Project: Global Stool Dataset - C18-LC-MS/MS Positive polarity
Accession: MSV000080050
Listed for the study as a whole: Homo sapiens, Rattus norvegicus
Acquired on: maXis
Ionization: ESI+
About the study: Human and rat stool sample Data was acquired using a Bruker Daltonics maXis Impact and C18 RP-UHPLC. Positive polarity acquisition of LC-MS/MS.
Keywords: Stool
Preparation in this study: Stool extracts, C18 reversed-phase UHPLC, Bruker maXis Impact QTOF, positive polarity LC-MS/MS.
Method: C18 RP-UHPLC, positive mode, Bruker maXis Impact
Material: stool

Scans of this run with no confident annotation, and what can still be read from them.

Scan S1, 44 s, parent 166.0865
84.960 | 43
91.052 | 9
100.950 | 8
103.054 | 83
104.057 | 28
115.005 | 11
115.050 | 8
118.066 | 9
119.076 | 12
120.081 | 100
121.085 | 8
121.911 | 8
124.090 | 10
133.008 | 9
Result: Ion C9H12NO2+, likely [M+H]+ of C9H11NO2; structure open.
Structure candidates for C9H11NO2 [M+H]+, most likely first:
- 0.28 Phenylalanine, NC(Cc1ccccc1)C(=O)O
- 0.04 Atrolactamide, CC(O)(C(N)=O)c1ccccc1
- 0.68 none of these
Peak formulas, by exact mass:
- m/z 120.081 C8H10N+ loss of CH2O2
- m/z 118.066 C8H8N+ loss of CH4O2
- m/z 103.054 C8H7+ loss of CH5NO2

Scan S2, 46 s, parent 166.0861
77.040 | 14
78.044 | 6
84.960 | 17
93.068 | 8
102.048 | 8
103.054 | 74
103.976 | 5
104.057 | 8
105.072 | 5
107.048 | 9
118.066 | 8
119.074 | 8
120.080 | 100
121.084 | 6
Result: [M+H]+ of C9H11NO2, probably Phenylalanine, NC(Cc1ccccc1)C(=O)O. Likely class: Carboxylic acids and derivatives.
Structure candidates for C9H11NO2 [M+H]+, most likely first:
- 0.88 Phenylalanine, NC(Cc1ccccc1)C(=O)O
- 0.12 none of these
Peak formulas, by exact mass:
- m/z 120.080 C8H10N+ phenylalanine immonium
- m/z 118.066 C8H8N+ loss of CH4O2
- m/z 107.048 C7H7O+ loss of C2H5NO
- m/z 103.054 C8H7+ loss of CH5NO2
- m/z 77.040 C6H5+ phenyl

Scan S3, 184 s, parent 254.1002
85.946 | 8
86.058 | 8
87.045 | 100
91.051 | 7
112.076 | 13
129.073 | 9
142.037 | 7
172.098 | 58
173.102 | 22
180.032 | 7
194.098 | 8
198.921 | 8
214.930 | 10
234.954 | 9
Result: Ion formula probably C10H17NNaO5+.
Structure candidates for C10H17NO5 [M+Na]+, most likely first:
- 0.40 2-[acetyl(2-acetyloxyethyl)amino]ethyl acetate, CC(=O)OCCN(CCOC(C)=O)C(C)=O
- 0.60 none of these
Peak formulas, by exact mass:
- m/z 172.098 C8H14NO3+ loss of C2H3NaO2
- m/z 112.076 C6H10NO+ loss of C4H7NaO4
- m/z 87.045 C4H7O2+ loss of C6H10NNaO3

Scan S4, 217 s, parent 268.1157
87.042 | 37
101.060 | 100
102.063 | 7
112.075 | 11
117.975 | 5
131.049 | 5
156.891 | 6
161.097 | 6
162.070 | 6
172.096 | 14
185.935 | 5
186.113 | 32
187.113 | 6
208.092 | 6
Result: Ion formula probably C11H19NNaO5+. This ion alone may not settle the call.
Peak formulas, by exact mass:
- m/z 186.113 C9H16NO3+ loss of C2H3NaO2
- m/z 172.096 C8H14NO3+ loss of C3H5NaO2
- m/z 131.049 C9H7O+ loss of C2H12NNaO4
- m/z 112.075 C6H10NO+ loss of C5H9NaO4
- m/z 101.060 C5H9O2+ loss of C6H10NNaO3

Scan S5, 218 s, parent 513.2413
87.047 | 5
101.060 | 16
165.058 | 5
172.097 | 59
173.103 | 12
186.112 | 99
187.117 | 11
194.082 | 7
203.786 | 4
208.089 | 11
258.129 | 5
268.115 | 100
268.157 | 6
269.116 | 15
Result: Ion formula probably C22H38N2NaO10+.
Peak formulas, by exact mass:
- m/z 268.115 C11H19NNaO5+
- m/z 194.082 C10H12NO3+
- m/z 186.112 C9H16NO3+
- m/z 172.097 C8H14NO3+
- m/z 101.060 C5H9O2+

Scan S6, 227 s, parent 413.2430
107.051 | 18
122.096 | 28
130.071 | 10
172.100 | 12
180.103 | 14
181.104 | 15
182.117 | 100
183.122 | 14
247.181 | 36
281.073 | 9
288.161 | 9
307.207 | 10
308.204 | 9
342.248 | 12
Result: Ion formula probably C24H33N2O4+.
Peak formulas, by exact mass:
- m/z 307.207 C22H27O+ loss of C2H6N2O3
- m/z 288.161 C17H22NO3+ loss of C7H11NO
- m/z 247.181 C15H23N2O+ loss of C9H10O3
- m/z 182.117 C10H16NO2+
- m/z 180.103 C10H14NO2+
- m/z 122.096 C8H12N+

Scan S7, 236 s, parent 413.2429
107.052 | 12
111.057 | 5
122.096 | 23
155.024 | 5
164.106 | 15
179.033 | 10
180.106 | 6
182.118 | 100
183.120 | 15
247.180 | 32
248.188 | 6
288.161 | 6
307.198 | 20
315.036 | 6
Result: Ion formula probably C24H33N2O4+.
Peak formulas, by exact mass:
- m/z 288.161 C17H22NO3+ loss of C7H11NO
- m/z 247.180 C15H23N2O+ loss of C9H10O3
- m/z 182.118 C10H16NO2+
- m/z 179.033 C9H7O4+
- m/z 164.106 C10H14NO+
- m/z 122.096 C8H12N+

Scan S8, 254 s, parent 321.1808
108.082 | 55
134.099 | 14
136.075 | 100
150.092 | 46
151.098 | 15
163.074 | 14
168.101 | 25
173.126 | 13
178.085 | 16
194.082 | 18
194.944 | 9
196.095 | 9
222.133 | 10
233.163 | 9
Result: Ion formula probably C17H25N2O4+.
Peak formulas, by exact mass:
- m/z 233.163 C14H21N2O+ loss of C3H4O3
- m/z 194.082 C10H12NO3+ loss of C7H13NO
- m/z 178.085 C10H12NO2+ loss of C7H13NO2
- m/z 168.101 C9H14NO2+ loss of C8H11NO2
- m/z 163.074 C10H11O2+ loss of C7H14N2O2
- m/z 150.092 C9H12NO+ loss of C8H13NO3
- m/z 136.075 C8H10NO+ loss of C9H15NO3
- m/z 108.082 C7H10N+

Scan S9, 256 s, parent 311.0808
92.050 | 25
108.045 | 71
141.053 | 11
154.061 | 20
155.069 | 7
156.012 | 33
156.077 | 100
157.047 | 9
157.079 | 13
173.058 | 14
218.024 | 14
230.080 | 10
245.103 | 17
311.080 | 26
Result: [M+H]+ of C12H14N4O4S, probably Sulfadimethoxine, COc1cc(NS(=O)(=O)c2ccc(N)cc2)nc(OC)n1. Likely class: Benzene and substituted derivatives.
Structure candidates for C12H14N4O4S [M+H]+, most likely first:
- 0.77 Sulfadimethoxine, COc1cc(NS(=O)(=O)c2ccc(N)cc2)nc(OC)n1
- 0.09 sulphamoprine, COc1cc(OC)nc(NS(=O)(=O)c2ccc(N)cc2)n1
- 0.05 Sulfadoxine, COc1ncnc(NS(=O)(=O)c2ccc(N)cc2)c1OC
- 0.09 none of these
Peak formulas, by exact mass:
- m/z 311.080 C12H15N4O4S+ (precursor)
- m/z 245.103 C12H13N4O2+ loss of H2O2S
- m/z 218.024 C6H8N3O4S+ loss of C6H7N
- m/z 156.077 C6H10N3O2+ loss of C6H5NO2S
- m/z 156.012 C6H6NO2S+ loss of C6H9N3O2
- m/z 154.061 C6H8N3O2+ loss of C6H7NO2S
- m/z 108.045 C6H6NO+
- m/z 92.050 C6H6N+

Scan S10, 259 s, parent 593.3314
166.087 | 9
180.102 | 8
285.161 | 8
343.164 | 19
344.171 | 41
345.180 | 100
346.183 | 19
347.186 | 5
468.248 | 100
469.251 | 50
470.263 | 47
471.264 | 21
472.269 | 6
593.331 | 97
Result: Tentatively Urobilinogen, CCC1=C(C)C(Cc2[nH]c(Cc3[nH]c(CC4NC(=O)C(C)=C4CC)c(C)c3CCC(=O)O)c(CCC(=O)O)c2C)NC1=O (C33H44N4O6, [M+H]+). Likely class: Tetrapyrroles and derivatives.
Structure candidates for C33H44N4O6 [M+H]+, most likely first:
- 0.58 Urobilinogen, CCC1=C(C)C(Cc2[nH]c(Cc3[nH]c(CC4NC(=O)C(C)=C4CC)c(C)c3CCC(=O)O)c(CCC(=O)O)c2C)NC1=O
- 0.04 CCC=C(C)C(Cc1[nH]c(C=C2N=C(CC3NC(=O)C(C)=C3CC)C(C)=C2CCC(=O)O)c(CCC(=O)O)c1C)NC=O
- 0.04 CCC1=C(C)C(Cc2[nH]c(Cc3[nH]c(CC4NC(=O)C(CC)=C4C)c(C)c3CCC(=O)O)c(CCC(=O)O)c2C)NC1=O
- 0.34 none of these
Peak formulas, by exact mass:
- m/z 593.331 C33H45N4O6+ (precursor)
- m/z 470.263 C26H36N3O5+ loss of C7H9NO
- m/z 469.251 C30H33N2O3+ loss of C3H12N2O3
- m/z 468.248 C26H34N3O5+ loss of C7H11NO
- m/z 345.180 C19H25N2O4+
- m/z 343.164 C19H23N2O4+
- m/z 285.161 C17H21N2O2+
- m/z 180.102 C10H14NO2+
- m/z 166.087 C9H12NO2+

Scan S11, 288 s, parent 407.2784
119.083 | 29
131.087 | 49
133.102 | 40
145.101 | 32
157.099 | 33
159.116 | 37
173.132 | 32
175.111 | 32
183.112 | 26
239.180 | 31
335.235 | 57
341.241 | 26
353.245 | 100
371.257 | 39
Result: Ion formula C24H39O5+; adduct and structure open.

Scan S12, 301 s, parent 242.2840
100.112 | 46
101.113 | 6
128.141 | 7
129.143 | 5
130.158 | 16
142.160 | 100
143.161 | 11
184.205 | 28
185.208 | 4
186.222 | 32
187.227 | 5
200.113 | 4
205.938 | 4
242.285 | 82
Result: Ion formula C16H36N+; adduct and structure open. Likely class: Organonitrogen compounds. This scan alone may not settle the call.
Peak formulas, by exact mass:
- m/z 242.285 C16H36N+ (precursor)
- m/z 186.222 C12H28N+ loss of C4H8
- m/z 184.205 C12H26N+ loss of C4H10
- m/z 142.160 C9H20N+ loss of C7H16
- m/z 130.158 C8H20N+ loss of C8H16
- m/z 100.112 C6H14N+ loss of C10H22

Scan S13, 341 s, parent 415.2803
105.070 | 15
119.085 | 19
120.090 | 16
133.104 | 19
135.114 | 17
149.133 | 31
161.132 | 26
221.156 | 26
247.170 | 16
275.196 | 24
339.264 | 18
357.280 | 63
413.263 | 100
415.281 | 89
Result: Ion formula C24H40NaO4+; adduct and structure open. Likely class: Steroids and steroid derivatives.
Peak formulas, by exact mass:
- m/z 415.281 C24H40NaO4+ (precursor)
- m/z 357.280 C24H37O2+ loss of H3NaO2
- m/z 339.264 C22H36NaO+ loss of C2H4O3
- m/z 247.170 C16H23O2+ loss of C8H17NaO2
- m/z 161.132 C12H17+
- m/z 149.133 C11H17+
- m/z 119.085 C9H11+
- m/z 105.070 C8H9+

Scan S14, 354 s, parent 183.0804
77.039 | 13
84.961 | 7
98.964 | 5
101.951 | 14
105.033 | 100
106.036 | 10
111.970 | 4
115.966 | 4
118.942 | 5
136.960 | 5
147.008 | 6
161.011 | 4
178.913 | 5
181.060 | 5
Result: Tentatively Benzophenone, O=C(c1ccccc1)c1ccccc1 (C13H10O, [M+H]+). Likely class: Benzene and substituted derivatives.
Structure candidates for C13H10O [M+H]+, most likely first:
- 0.58 Benzophenone, O=C(c1ccccc1)c1ccccc1
- 0.03 Carlina oxide, C(#Cc1ccco1)Cc1ccccc1
- 0.39 none of these
Peak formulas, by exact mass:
- m/z 105.033 C7H5O+ loss of C6H6
- m/z 77.039 C6H5+ loss of C7H6O

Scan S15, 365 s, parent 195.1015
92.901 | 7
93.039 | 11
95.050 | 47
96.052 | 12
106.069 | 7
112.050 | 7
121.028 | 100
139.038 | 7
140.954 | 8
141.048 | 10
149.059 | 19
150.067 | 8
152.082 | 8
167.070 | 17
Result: Ion C11H15O3+, likely [M+H]+ of C11H14O3; structure open.
Structure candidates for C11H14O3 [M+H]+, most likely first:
- 0.28 Butyl paraben, CCCCOC(=O)c1ccc(O)cc1
- 0.06 Isobutyl 4-hydroxybenzoate, CC(C)COC(=O)c1ccc(O)cc1
- 0.05 Butyl salicylate, CCCCOC(=O)c1ccccc1O
- 0.61 none of these
Peak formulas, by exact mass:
- m/z 167.070 C9H11O3+ loss of C2H4
- m/z 149.059 C9H9O2+ loss of C2H6O
- m/z 139.038 C7H7O3+ loss of C4H8
- m/z 121.028 C7H5O2+ loss of C4H10O
- m/z 95.050 C6H7O+ loss of C5H8O2

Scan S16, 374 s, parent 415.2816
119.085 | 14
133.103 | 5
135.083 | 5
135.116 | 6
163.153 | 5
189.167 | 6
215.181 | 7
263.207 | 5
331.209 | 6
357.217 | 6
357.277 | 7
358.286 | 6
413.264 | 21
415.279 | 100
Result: Ion formula probably C24H40NaO4+.

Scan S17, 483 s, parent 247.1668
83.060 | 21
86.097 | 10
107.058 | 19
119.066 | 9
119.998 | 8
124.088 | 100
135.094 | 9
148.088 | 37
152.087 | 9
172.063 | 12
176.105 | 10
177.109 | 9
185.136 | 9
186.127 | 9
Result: Ion formula probably C12H19N6+. This scan alone may not settle the call.
Peak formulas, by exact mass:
- m/z 148.088 C8H10N3+ loss of C4H9N3
- m/z 124.088 C6H10N3+ loss of C6H9N3
- m/z 86.097 C5H12N+ loss of C7H7N5
- m/z 83.060 C4H7N2+ loss of C8H12N4

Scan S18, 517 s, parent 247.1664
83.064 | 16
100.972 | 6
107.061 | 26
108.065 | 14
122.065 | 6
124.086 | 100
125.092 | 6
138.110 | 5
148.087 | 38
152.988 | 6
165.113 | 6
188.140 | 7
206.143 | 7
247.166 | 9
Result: Ion formula C12H19N6+; adduct and structure open. This scan alone may not settle the call.
Peak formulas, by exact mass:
- m/z 247.166 C12H19N6+ (precursor)
- m/z 165.113 C8H13N4+ loss of C4H6N2
- m/z 148.087 C8H10N3+ loss of C4H9N3
- m/z 124.086 C6H10N3+ loss of C6H9N3
- m/z 107.061 C6H7N2+ loss of C6H12N4

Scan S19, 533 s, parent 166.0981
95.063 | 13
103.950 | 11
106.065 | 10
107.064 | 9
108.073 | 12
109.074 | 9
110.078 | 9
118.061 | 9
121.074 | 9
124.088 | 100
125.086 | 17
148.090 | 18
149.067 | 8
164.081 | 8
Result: Ion C8H12N3O+, likely [M+H]+ of C8H11N3O; structure open. This scan alone may not settle the call.
Structure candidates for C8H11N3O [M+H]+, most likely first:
- 0.04 CC(=O)Nc1ccc(C)c(N)n1 (in silico)
- 0.04 CC(=O)Nc1nc(N)ccc1C (in silico)
- 0.04 CC(=O)Nc1cc(C)cc(N)n1 (in silico)
- 0.88 none of these
Peak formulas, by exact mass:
- m/z 124.088 C6H10N3+ loss of C2H2O
- m/z 106.065 C7H8N+ loss of CH4N2O

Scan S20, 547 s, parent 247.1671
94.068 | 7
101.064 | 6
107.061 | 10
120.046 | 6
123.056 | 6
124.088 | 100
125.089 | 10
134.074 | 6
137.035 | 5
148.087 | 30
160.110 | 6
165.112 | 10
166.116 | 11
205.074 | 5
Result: Ion formula C12H19N6+; adduct and structure open. This scan alone may not settle the call.
Peak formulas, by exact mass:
- m/z 165.112 C8H13N4+ loss of C4H6N2
- m/z 148.087 C8H10N3+ loss of C4H9N3
- m/z 124.088 C6H10N3+ loss of C6H9N3
- m/z 107.061 C6H7N2+ loss of C6H12N4

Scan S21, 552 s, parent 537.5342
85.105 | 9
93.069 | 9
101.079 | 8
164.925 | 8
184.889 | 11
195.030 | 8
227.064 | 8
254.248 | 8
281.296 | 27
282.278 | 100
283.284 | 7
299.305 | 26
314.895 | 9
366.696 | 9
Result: Ion formula probably C34H69N2O2+. Likely class: Fatty Acyls.
Structure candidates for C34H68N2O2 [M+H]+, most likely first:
- 0.34 N-[2-(hexadecanoylamino)ethyl]hexadecanamide, CCCCCCCCCCCCCCCC(=O)NCCNC(=O)CCCCCCCCCCCCCCC
- 0.66 none of these
Peak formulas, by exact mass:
- m/z 299.305 C18H39N2O+
- m/z 282.278 C18H36NO+
- m/z 281.296 C18H37N2+
- m/z 254.248 C16H32NO+
- m/z 93.069 C7H9+

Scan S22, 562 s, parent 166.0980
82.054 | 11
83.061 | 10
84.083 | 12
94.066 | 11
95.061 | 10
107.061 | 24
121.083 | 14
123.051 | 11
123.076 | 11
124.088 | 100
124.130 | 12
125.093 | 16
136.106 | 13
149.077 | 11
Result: Ion formula probably C8H12N3O+.

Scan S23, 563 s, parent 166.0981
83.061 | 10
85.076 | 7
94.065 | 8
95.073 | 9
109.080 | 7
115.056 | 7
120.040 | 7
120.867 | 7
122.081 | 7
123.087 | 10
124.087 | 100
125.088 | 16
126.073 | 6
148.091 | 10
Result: Ion formula probably C8H12N3O+.
Structure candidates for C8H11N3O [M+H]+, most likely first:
- 0.07 N-(2,4-diaminophenyl)acetamide, CC(=O)Nc1ccc(N)cc1N
- 0.04 CC(=O)Nc1ccc(C)c(N)n1 (in silico)
- 0.89 none of these
Peak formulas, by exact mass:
- m/z 124.087 C6H10N3+ loss of C2H2O
- m/z 94.065 C6H8N+ loss of C2H4N2O
- m/z 85.076 C4H9N2+ loss of C4H3NO
- m/z 83.061 C4H7N2+ loss of C4H5NO

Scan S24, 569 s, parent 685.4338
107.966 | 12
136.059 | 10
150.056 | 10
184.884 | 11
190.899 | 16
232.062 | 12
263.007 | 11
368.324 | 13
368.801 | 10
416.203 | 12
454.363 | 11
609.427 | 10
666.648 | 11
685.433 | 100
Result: Ion formula C42H63NaO4P+; adduct and structure open. This ion alone may not settle the call.

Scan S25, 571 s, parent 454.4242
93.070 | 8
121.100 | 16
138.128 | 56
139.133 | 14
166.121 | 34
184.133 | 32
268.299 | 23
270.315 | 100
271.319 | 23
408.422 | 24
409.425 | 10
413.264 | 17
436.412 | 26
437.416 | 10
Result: Tentatively 10-(octadecylamino)-10-oxodecanoic acid, CCCCCCCCCCCCCCCCCCNC(=O)CCCCCCCCC(=O)O or a related isomer (C28H55NO3, [M+H]+). Likely class: Fatty Acyls.
Structure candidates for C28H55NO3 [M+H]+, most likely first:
- 0.66 10-(octadecylamino)-10-oxodecanoic acid, CCCCCCCCCCCCCCCCCCNC(=O)CCCCCCCCC(=O)O
- 0.34 none of these
Peak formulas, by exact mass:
- m/z 436.412 C28H54NO2+ loss of H2O
- m/z 408.422 C27H54NO+ loss of CH2O2
- m/z 270.315 C18H40N+ loss of C10H16O3
- m/z 268.299 C18H38N+ loss of C10H18O3
- m/z 184.133 C10H18NO2+
- m/z 166.121 C10H16NO+
- m/z 138.128 C9H16N+
- m/z 121.100 C9H13+
- m/z 93.070 C7H9+

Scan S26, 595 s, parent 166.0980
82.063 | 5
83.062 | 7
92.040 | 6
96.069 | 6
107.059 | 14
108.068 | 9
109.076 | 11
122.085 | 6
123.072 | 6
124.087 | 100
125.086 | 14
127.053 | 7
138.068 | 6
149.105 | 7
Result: Ion formula probably C8H12N3O+.
Structure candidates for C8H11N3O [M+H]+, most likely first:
- 0.06 CC(=O)Nc1ccc(C)c(N)n1 (in silico)
- 0.03 CC(=O)Nc1nc(N)ccc1C (in silico)
- 0.03 CC(=O)Nc1cc(C)cc(N)n1 (in silico)
- 0.88 none of these
Peak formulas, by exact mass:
- m/z 124.087 C6H10N3+ loss of C2H2O
- m/z 109.076 C6H9N2+ loss of C2H3NO
- m/z 107.059 C6H7N2+ loss of C2H5NO
- m/z 83.062 C4H7N2+ loss of C4H5NO

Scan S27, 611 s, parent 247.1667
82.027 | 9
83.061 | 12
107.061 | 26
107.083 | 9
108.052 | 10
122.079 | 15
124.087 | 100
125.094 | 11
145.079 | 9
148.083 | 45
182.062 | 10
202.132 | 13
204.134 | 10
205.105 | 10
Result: Ion formula C12H19N6+; adduct and structure open. This scan alone may not settle the call.
Peak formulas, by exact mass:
- m/z 124.087 C6H10N3+ loss of C6H9N3
- m/z 107.061 C6H7N2+ loss of C6H12N4
- m/z 83.061 C4H7N2+ loss of C8H12N4

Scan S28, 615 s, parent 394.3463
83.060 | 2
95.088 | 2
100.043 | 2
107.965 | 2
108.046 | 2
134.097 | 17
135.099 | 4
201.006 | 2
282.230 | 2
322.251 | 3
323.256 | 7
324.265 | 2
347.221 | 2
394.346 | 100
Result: Tentatively DODPA, CC(C)(C)CC(C)(C)c1ccc(Nc2ccc(C(C)(C)CC(C)(C)C)cc2)cc1 or a related isomer (C28H43N, [M+H]+).

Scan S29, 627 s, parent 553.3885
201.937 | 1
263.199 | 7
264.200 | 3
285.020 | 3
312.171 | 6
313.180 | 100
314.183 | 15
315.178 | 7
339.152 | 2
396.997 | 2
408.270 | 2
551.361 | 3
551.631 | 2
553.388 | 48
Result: Ion formula probably C30H58NaO5S+.
Structure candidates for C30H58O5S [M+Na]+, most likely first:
- 0.35 Didodecyl 3,3'-sulphinylbispropionate, CCCCCCCCCCCCOC(=O)CC[S+]([O-])CCC(=O)OCCCCCCCCCCCC
- 0.65 none of these
Peak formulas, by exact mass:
- m/z 553.388 C30H58NaO5S+ (precursor)
- m/z 313.180 C15H30NaO3S+
